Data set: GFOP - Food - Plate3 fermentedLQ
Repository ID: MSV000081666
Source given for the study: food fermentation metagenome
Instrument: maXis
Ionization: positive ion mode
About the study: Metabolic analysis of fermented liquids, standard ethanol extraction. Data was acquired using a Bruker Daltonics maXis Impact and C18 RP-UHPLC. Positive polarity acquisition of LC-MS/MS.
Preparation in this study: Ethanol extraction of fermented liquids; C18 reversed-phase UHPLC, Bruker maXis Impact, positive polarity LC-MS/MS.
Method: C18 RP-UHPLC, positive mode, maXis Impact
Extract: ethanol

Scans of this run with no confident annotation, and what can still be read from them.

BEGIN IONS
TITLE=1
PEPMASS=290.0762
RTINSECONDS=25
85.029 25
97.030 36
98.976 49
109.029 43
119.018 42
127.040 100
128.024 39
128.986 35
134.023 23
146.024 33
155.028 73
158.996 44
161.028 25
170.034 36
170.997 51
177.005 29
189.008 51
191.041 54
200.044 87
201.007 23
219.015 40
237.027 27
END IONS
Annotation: Probably not a sample metabolite as such: calcium adduct ion, CaC6H20NO9+. Estimated probability 0.55.

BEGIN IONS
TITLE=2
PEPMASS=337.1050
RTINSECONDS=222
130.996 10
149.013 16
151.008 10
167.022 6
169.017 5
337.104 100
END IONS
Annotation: The ion is C18H18NaO5+. Another ion of the same compound would help confirm this.

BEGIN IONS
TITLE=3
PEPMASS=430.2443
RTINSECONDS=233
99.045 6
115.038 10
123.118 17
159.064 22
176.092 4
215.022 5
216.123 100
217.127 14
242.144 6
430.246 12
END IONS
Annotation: [M+H]+ of C21H35NO8, probably COC(=O)CCC(=O)OCCN1C(C)(C)CC(OC(=O)CCC(=O)OC)CC1(C)C. Likely class: Carboxylic acids and derivatives. Estimated probability 0.78.
Structure candidates for C21H35NO8 [M+H]+, most likely first: COC(=O)CCC(=O)OCCN1C(C)(C)CC(OC(=O)CCC(=O)OC)CC1(C)C: 0.78 | something else: 0.22
Peaks: 430.246 = precursor | 216.123 = C10H18NO4+ | 176.092 = C7H14NO4+ | 123.118 = C9H15+ | 115.038 = C5H7O3+ from *C(=O)CCC(=O)OC | 99.045 = C5H7O2+

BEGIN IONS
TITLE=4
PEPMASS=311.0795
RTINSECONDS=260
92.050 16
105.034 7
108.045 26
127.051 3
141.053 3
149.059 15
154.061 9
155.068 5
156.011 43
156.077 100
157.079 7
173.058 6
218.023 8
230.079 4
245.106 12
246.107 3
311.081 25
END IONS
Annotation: [M+H]+ of C12H14N4O4S, probably Sulfadimethoxine, COc1cc(NS(=O)(=O)c2ccc(N)cc2)nc(OC)n1. Likely class: Benzene and substituted derivatives. Estimated probability 0.78.
Structure candidates for C12H14N4O4S [M+H]+, most likely first: Sulfadimethoxine, COc1cc(NS(=O)(=O)c2ccc(N)cc2)nc(OC)n1: 0.78 | sulphamoprine, COc1cc(OC)nc(NS(=O)(=O)c2ccc(N)cc2)n1: 0.09 | Sulfadoxine, COc1ncnc(NS(=O)(=O)c2ccc(N)cc2)c1OC: 0.05 | something else: 0.08
Peaks: 311.081 = precursor | 218.023 = C6H8N3O4S+ from *S(=O)(=O)Nc1cc(OC)nc(OC)n1 | 156.077 = C6H10N3O2+ from *Nc1cc(OC)nc(OC)n1 | 156.011 = C6H6NO2S+ from *S(=O)(=O)c1ccc(N)cc1 | 154.061 = C6H8N3O2+ from *Nc1cc(OC)nc(OC)n1 | 149.059 = C9H9O2+ | 108.045 = C6H6NO+ | 105.034 = C7H5O+ | 92.050 = C6H6N+ from *c1ccc(N)cc1

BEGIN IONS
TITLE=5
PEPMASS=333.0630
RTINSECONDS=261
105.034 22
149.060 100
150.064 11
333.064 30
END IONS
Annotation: [M+Na]+ of C12H14N4O4S, probably Sulfadimethoxine, COc1cc(NS(=O)(=O)c2ccc(N)cc2)nc(OC)n1. Likely class: Benzene and substituted derivatives. Another ion of the same compound would help confirm this. Estimated probability 0.74.
Peaks: 333.064 = precursor | 149.060 = C9H9O2+ | 105.034 = C7H5O+

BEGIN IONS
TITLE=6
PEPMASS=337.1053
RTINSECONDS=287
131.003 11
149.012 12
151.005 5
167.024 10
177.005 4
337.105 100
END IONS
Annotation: The ion is C18H18NaO5+. Another ion of the same compound would help confirm this.

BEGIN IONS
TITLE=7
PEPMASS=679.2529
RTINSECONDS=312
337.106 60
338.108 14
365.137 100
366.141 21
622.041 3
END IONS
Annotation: Ranked ion formulas (unconfirmed): C40H39O10+ (94% of fragment height).

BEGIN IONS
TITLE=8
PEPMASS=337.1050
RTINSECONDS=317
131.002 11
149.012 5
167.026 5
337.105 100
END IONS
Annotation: The ion is C18H18NaO5+. Another ion of the same compound would help confirm this.

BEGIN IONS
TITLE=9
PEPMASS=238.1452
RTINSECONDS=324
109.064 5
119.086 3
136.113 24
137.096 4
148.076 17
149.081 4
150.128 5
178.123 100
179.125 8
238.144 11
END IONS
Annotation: C13H20NO3+; most likely C13H19NO3 as [M+H]+. No structure assigned. Estimated probability 0.85.
Peaks: 238.144 = precursor | 178.123 = C11H16NO+ (C2H4O2 lost) | 150.128 = C10H16N+ (C3H4O3 lost) | 148.076 = C9H10NO+ (C4H10O2 lost) | 137.096 = C9H13O+ | 136.113 = C9H14N+ | 109.064 = C7H9O+

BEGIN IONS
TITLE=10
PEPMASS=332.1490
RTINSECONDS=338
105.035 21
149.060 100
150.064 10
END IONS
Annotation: [M+NH4]+ of C18H18O5; probably Diethylene glycol dibenzoate, O=C(OCCOCCOC(=O)c1ccccc1)c1ccccc1 or a near isomer. Likely class: Benzene and substituted derivatives. Estimated probability 0.89.
Structure candidates for C18H18O5 [M+NH4]+, most likely first: Diethylene glycol dibenzoate, O=C(OCCOCCOC(=O)c1ccccc1)c1ccccc1: 0.49 | something else: 0.51
Peaks: 149.060 = C9H9O2+ | 105.035 = C7H5O+

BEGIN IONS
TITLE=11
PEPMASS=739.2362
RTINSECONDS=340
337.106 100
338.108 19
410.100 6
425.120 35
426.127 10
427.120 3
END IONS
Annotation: Ranked ion formulas (unconfirmed): C34H44O16P+ (95% of fragment height).

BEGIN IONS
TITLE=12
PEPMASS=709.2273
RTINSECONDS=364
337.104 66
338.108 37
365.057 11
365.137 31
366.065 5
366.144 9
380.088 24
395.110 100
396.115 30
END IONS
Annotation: Ranked ion formulas (unconfirmed): C40H37O12+ (96% of fragment height).

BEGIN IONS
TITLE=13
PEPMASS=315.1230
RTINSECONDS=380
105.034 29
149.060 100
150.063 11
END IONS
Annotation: [M+H]+ of C18H18O5; probably Diethylene glycol dibenzoate, O=C(OCCOCCOC(=O)c1ccccc1)c1ccccc1 or a near isomer. Estimated probability 0.89.
Structure candidates for C18H18O5 [M+H]+, most likely first: Diethylene glycol dibenzoate, O=C(OCCOCCOC(=O)c1ccccc1)c1ccccc1: 0.42 | something else: 0.58
Peaks: 149.060 = C9H9O2+ | 105.034 = C7H5O+

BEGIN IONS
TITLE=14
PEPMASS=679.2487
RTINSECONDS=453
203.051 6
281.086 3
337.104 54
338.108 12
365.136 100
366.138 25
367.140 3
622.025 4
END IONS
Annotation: Ranked ion formulas (unconfirmed): C29H43O18+ (94% of fragment height).

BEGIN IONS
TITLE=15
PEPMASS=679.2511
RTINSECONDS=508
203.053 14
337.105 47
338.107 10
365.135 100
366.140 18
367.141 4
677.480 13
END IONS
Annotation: Ranked ion formulas (unconfirmed): C38H40NaO10+ (87% of fragment height).
